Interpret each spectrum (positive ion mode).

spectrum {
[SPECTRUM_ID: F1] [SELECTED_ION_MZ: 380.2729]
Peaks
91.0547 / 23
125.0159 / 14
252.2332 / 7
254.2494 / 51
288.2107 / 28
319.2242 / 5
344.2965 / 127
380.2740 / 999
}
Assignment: Mass differences fit HCl to 344.2965. By mass alone: 91.0547 C7H7+. Possible markers: 91.0547 (benzyl or tropylium). Formula candidates: C23H39ClNO+ 0.11. RT = 238 s

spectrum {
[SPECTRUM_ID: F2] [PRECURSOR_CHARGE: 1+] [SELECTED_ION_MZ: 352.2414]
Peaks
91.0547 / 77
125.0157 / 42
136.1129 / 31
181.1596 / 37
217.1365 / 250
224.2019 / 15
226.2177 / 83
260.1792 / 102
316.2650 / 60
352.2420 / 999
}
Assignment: Mass differences fit HCl to 316.2650. By mass alone: 136.1129 C9H14N+, 91.0547 C7H7+. Possible markers: 91.0547 (benzyl or tropylium). Formula candidates: C20H35NO2P+ 0.21. RT = 241 s

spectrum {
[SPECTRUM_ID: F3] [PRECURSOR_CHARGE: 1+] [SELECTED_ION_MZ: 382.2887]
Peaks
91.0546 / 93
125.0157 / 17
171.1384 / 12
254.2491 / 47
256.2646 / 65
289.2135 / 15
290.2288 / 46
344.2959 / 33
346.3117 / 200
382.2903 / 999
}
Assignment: Mass differences fit HCl to 346.3117. By mass alone: 171.1384 C10H19O2+, 91.0546 C7H7+. Possible markers: 91.0546 (benzyl or tropylium). Formula candidates: C23H41ClNO+ 0.22. RT = 242 s

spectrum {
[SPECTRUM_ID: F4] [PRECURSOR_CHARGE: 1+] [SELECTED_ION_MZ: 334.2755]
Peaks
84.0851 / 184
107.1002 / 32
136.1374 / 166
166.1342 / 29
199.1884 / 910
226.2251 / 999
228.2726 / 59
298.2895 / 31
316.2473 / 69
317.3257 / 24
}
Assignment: Tentative composition C21H36NO2+. Much of the strong signal is not assigned to this ion. RT = 246 s

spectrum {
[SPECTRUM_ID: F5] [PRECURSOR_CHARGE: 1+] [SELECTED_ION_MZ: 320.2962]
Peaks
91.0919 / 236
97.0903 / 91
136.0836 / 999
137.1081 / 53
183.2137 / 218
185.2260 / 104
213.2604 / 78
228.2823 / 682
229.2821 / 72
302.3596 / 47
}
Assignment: Tentative composition C21H38NO+. A better scan would help confirm this. Much of the strong signal is not assigned to this ion. RT = 249 s

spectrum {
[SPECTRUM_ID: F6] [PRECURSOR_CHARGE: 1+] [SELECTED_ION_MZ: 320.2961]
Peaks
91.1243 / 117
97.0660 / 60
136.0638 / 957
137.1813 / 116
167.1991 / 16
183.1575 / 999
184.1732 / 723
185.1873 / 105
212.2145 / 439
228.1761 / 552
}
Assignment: Tentative composition C21H38NO+. A better scan would help confirm this. Much of the strong signal is not assigned to this ion. RT = 250 s

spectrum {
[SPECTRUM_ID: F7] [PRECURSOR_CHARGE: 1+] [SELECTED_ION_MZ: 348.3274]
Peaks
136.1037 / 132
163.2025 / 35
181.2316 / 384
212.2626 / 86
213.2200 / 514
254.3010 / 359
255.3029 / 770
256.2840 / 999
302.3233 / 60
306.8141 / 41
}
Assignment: Tentative composition C23H42NO+. A better scan would help confirm this. Much of the strong signal is not assigned to this ion. RT = 250 s

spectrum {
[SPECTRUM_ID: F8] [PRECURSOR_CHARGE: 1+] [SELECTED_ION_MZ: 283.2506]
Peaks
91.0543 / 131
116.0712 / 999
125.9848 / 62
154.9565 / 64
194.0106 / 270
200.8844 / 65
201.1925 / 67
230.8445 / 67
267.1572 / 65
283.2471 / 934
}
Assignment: Unassigned. RT = 253 s

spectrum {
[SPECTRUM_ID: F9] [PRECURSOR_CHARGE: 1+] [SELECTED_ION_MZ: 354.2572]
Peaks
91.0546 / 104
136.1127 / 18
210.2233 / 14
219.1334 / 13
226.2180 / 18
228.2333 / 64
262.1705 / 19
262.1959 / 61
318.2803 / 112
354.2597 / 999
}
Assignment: Mass differences fit HCl to 318.2803. By mass alone: 136.1127 C9H14N+, 91.0546 C7H7+. Possible markers: 91.0546 (benzyl or tropylium). RT = 254 s

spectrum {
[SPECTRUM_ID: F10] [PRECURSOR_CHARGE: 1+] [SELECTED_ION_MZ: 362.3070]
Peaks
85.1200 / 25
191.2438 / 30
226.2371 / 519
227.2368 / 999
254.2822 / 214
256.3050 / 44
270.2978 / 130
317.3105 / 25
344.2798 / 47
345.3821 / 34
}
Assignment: Ion formula C23H40NO2+; adduct and structure open. RT = 255 s

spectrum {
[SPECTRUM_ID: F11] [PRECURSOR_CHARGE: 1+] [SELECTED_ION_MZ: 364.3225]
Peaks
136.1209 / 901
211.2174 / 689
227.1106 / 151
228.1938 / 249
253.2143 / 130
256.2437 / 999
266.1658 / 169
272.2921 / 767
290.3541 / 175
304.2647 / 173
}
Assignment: Tentative composition C23H42NO2+. Much of the strong signal is not assigned to this ion. RT = 256 s

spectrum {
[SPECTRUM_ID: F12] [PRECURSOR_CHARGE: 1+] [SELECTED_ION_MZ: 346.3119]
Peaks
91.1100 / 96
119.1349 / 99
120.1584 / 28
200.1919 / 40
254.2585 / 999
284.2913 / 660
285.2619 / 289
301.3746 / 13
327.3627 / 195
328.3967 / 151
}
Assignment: Tentative composition C23H40NO+. A better scan would help confirm this. Much of the strong signal is not assigned to this ion. RT = 257 s

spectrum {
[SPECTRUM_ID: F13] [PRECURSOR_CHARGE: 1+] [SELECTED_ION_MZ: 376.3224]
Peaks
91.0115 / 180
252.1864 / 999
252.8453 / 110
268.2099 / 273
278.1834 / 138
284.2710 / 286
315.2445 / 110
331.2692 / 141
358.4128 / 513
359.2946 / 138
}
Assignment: Tentative composition C24H42NO2+. Much of the strong signal is not assigned to this ion. RT = 258 s

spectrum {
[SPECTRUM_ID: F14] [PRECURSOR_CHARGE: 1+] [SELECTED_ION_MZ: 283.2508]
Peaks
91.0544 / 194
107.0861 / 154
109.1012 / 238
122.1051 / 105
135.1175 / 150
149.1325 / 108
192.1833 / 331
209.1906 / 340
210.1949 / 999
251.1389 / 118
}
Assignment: Unknown. RT = 262 s

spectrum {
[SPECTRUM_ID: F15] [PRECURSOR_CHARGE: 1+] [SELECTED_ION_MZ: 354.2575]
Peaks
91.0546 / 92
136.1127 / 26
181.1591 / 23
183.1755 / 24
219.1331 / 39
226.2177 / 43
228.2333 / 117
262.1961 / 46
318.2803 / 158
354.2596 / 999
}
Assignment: Mass differences fit HCl to 318.2803. By mass alone: 136.1127 C9H14N+, 91.0546 C7H7+. Possible markers: 91.0546 (benzyl or tropylium). RT = 263 s

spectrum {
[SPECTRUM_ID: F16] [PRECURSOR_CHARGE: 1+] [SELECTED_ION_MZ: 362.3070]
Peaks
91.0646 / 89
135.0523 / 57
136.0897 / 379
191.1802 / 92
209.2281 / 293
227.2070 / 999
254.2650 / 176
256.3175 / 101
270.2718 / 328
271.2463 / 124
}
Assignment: Tentative composition C23H40NO2+. Much of the strong signal is not assigned to this ion. RT = 265 s

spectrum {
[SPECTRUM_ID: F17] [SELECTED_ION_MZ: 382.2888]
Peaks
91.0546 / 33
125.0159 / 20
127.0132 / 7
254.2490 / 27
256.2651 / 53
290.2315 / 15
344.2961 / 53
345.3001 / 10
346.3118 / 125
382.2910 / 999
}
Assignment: Mass differences fit HCl to 346.3118. By mass alone: 91.0546 C7H7+. Possible markers: 91.0546 (benzyl or tropylium). RT = 265 s

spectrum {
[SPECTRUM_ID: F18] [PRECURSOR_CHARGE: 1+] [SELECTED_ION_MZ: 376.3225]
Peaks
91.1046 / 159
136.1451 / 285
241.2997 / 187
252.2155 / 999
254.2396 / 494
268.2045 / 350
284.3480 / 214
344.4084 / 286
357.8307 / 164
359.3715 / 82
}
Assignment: Tentative composition C24H42NO2+. Much of the strong signal is not assigned to this ion. RT = 267 s

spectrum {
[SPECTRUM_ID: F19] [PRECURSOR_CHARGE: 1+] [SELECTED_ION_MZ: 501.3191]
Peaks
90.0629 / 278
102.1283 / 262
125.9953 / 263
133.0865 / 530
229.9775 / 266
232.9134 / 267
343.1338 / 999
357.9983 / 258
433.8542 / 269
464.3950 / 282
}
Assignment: Tentative composition C25H45N2O8+. Another ion of the same compound would help confirm this. RT = 267 s

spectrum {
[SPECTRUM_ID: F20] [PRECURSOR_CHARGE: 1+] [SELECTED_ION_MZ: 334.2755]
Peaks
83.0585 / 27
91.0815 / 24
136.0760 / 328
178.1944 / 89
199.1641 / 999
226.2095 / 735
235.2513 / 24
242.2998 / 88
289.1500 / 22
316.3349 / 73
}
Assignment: Tentative composition C21H36NO2+. Much of the strong signal is not assigned to this ion. RT = 271 s

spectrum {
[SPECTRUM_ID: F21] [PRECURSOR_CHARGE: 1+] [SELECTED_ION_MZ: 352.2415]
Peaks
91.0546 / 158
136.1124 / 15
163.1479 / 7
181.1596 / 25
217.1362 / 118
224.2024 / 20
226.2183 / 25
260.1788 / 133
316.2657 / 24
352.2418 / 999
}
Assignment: Mass differences fit HCl to 316.2657. By mass alone: 136.1124 C9H14N+, 91.0546 C7H7+. Possible markers: 91.0546 (benzyl or tropylium). Formula candidates: C20H35NO2P+ 0.16. RT = 273 s

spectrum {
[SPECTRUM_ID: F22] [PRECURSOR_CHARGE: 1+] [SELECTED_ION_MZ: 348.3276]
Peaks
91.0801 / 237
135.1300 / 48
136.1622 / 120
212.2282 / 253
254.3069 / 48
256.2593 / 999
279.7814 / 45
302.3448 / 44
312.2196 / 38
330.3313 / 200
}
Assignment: Ion formula C23H42NO+; adduct and structure open. A better scan would help confirm this. Much of the strong signal is not assigned to this ion. RT = 279 s

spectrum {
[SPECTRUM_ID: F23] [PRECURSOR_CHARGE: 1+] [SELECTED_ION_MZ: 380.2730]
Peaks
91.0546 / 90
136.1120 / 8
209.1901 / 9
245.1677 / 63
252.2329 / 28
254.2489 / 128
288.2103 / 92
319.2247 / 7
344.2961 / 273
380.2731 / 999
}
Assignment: Mass differences fit HCl to 344.2961. By mass alone: 91.0546 C7H7+. Possible markers: 91.0546 (benzyl or tropylium). Formula candidates: C23H39ClNO+ 0.11. RT = 285 s

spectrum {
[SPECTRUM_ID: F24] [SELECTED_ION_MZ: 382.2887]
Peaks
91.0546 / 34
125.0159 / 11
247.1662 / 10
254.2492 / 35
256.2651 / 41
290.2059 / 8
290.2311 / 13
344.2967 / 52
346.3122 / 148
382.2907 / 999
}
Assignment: Mass differences fit HCl to 346.3122. By mass alone: 91.0546 C7H7+. Possible markers: 91.0546 (benzyl or tropylium). RT = 285 s

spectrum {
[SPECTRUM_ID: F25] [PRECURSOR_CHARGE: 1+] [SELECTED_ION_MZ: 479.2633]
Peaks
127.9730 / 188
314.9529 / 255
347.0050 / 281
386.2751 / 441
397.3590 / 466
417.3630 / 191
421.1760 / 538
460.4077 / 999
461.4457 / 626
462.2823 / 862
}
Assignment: Ion formula C24H40NaO8+; adduct and structure open. Another ion of the same compound would help confirm this. RT = 292 s

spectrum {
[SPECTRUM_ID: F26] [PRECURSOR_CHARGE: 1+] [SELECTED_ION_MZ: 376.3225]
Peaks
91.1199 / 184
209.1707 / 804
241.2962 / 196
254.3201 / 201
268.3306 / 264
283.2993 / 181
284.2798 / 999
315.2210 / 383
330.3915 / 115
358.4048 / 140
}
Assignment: Tentative composition C24H42NO2+. Much of the strong signal is not assigned to this ion. RT = 295 s

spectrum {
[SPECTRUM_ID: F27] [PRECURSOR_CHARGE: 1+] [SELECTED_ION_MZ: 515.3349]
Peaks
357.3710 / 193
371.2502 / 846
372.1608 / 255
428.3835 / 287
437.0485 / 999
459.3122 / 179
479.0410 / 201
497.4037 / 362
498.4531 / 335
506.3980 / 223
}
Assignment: Ion formula C26H47N2O8+; adduct and structure open. Another ion of the same compound would help confirm this. Much of the strong signal is not assigned to this ion. RT = 301 s

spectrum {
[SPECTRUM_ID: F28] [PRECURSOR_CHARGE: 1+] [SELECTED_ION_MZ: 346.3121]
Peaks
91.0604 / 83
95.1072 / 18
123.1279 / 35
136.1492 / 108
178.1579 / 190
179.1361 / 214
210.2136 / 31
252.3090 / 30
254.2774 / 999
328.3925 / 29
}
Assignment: Tentative composition C23H40NO+. A better scan would help confirm this. Much of the strong signal is not assigned to this ion. RT = 302 s

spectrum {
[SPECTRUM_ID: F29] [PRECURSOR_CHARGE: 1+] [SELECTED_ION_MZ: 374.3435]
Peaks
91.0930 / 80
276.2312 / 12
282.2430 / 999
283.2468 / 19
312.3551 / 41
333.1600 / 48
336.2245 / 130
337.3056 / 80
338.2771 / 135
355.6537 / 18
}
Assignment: Tentative composition C25H44NO+. A better scan would help confirm this. Much of the strong signal is not assigned to this ion. RT = 305 s

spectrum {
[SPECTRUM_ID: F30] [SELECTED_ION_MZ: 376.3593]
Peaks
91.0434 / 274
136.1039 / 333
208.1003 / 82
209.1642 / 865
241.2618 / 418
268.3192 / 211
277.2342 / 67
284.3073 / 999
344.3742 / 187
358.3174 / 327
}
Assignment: Tentative composition C25H46NO+. A better scan would help confirm this. Much of the strong signal is not assigned to this ion. RT = 306 s

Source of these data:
Species: Homo sapiens
Instrument: LTQ Orbitrap Velos
Study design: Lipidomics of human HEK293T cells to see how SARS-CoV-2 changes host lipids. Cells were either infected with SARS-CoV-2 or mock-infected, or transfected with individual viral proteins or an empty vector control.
Strain: HEK293T
Material: cells
Time: 48 h
Treatment: GFP plasmid
Data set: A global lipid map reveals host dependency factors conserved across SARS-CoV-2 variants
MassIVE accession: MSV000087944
